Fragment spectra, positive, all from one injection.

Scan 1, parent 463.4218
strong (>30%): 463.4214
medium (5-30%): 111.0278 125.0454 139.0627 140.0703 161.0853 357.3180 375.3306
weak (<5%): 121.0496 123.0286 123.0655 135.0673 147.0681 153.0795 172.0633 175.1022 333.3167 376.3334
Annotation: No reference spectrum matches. No confident formula. Low-mass fragments fit 140.0703 C7H10NO2+, 123.0655 C4H11O4+, 121.0496 C4H9O4+. RT = 6.5 min

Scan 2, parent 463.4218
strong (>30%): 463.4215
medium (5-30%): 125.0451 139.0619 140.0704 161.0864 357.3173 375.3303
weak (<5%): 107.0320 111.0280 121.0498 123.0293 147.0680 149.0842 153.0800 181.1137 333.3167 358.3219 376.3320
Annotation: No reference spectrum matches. No confident formula. Low-mass fragments fit 140.0704 C7H10NO2+, 121.0498 C4H9O4+. RT = 6.5 min

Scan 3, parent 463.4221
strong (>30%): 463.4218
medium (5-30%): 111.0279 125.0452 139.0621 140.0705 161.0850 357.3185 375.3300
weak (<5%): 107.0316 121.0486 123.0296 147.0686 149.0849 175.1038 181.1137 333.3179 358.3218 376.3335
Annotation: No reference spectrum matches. No confident formula. Low-mass fragments fit 140.0705 C7H10NO2+. RT = 6.6 min

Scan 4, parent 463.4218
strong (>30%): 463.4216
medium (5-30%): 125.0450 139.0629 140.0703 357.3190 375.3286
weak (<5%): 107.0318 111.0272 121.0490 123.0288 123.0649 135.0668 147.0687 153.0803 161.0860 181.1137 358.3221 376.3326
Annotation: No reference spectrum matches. No confident formula. Low-mass fragments fit 140.0703 C7H10NO2+, 135.0668 C6H7N4+. RT = 6.6 min

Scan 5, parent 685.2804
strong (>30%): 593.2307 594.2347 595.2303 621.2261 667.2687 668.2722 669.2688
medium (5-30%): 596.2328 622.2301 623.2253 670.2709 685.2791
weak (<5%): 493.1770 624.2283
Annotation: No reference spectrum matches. Ranked ion formulas (unconfirmed): C35H42FN2O11+ 0.33. Losses from the precursor: H2O to 667.2687. RT = 6.6 min

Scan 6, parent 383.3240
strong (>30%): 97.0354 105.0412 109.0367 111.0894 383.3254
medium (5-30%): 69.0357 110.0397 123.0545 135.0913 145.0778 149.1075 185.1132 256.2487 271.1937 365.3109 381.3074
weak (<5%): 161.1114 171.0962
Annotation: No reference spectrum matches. No confident formula. Low-mass fragments fit 149.1075 C9H13N2+, 135.0913 C8H11N2+. RT = 6.7 min

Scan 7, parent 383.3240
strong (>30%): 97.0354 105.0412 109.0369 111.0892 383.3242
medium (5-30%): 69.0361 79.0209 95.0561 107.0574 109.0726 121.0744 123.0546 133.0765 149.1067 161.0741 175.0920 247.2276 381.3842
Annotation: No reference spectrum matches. No confident formula. Low-mass fragments fit 149.1067 C9H13N2+, 133.0765 C8H9N2+. RT = 6.8 min

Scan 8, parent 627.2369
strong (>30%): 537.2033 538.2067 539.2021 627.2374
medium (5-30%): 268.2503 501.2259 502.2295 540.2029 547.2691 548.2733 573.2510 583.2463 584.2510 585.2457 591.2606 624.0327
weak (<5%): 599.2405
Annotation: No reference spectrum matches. No confident formula. Losses from the precursor: CO2 to 583.2463. RT = 6.8 min

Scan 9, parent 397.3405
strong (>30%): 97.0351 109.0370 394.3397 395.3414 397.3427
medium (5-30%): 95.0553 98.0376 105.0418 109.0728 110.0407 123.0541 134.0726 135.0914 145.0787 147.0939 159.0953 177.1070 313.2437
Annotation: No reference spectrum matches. No confident formula. Low-mass fragments fit 135.0914 C8H11N2+. RT = 6.8 min

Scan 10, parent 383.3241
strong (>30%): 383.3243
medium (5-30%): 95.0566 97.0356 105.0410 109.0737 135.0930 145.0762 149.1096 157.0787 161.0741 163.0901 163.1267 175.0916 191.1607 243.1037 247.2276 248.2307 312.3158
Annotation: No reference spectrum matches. No confident formula. Low-mass fragments fit 145.0762 C9H9N2+. RT = 6.8 min

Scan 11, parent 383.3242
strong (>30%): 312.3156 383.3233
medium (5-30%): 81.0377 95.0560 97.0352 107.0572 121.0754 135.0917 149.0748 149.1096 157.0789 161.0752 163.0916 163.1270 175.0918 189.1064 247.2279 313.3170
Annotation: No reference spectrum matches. No confident formula. Low-mass fragments fit 135.0917 C8H11N2+. RT = 6.9 min

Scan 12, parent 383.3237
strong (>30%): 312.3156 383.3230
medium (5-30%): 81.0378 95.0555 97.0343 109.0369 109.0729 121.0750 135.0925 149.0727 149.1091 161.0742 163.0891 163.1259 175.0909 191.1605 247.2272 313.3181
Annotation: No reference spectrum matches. No confident formula. RT = 6.9 min

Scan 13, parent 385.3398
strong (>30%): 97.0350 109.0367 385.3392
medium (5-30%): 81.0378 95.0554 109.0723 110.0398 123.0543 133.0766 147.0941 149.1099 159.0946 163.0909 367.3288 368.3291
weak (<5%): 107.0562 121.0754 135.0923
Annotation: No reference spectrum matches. No confident formula. Losses from the precursor: H2O to 367.3288. Low-mass fragments fit 133.0766 C8H9N2+. RT = 7.0 min

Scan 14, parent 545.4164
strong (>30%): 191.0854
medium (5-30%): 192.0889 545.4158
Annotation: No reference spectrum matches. Ranked ion formulas (unconfirmed): C29H57N2O7+ 0.37. RT = 7.3 min

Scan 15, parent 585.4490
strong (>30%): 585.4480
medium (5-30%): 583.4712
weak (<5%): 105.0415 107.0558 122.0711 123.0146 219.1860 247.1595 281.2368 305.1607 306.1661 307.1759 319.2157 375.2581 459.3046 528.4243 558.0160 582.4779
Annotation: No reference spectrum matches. No confident formula. Low-mass fragments fit 122.0711 C6H8N3+. RT = 7.6 min

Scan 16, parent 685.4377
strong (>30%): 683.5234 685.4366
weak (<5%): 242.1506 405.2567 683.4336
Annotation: Composition C42H63NaO4P+; not identified further. This ion alone may not settle the call. RT = 7.9 min

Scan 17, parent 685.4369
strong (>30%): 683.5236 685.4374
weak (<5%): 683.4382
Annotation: Composition C42H63NaO4P+; not identified further. This ion alone may not settle the call. RT = 8.0 min

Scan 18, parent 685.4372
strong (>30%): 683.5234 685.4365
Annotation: Composition C42H63NaO4P+; not identified further. This ion alone may not settle the call. RT = 8.0 min

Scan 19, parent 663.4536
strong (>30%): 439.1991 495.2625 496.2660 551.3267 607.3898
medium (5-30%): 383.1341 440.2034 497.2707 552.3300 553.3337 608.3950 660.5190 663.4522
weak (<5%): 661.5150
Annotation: Composition C42H64O4P+; not identified further. A better scan would help confirm this. RT = 8.0 min

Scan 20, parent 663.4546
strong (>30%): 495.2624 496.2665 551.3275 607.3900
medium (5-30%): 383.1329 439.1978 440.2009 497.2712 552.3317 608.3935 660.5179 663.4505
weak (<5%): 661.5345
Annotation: Composition C42H64O4P+; not identified further. A better scan would help confirm this. RT = 8.1 min

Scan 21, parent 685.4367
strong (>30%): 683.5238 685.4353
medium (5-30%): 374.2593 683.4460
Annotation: Composition C42H63NaO4P+; not identified further. This ion alone may not settle the call. RT = 8.2 min

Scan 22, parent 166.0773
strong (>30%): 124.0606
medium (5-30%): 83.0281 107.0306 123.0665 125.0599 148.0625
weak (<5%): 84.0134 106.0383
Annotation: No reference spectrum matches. No confident formula. RT = 9.3 min

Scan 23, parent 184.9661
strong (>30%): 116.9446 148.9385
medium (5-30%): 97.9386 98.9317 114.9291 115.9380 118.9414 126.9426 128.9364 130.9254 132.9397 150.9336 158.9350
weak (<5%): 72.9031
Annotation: Likely inorganic or metal-containing ion. Confidence 0.80. RT = 9.7 min

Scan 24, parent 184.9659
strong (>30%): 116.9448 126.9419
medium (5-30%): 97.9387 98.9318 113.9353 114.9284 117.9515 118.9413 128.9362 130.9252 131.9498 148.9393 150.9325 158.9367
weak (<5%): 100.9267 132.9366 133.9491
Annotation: Likely inorganic or metal-containing ion. Confidence 0.80. RT = 9.7 min

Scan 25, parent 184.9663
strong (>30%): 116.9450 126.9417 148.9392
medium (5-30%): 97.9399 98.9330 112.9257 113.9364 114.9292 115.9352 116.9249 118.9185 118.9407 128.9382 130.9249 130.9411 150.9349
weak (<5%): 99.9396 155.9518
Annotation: Likely inorganic or metal-containing ion. Confidence 0.80. RT = 9.8 min

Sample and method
Sample origin: Lyngbya sp.
MS platform: impact HD
Sample: extract: dichloromethane-methanol (2:1); setting: Puerto Rico; material: cyanobacterial biomass
Project: Moorena bouillonii extracts
Keywords: Cyanobacterium, Moorena bouillonii
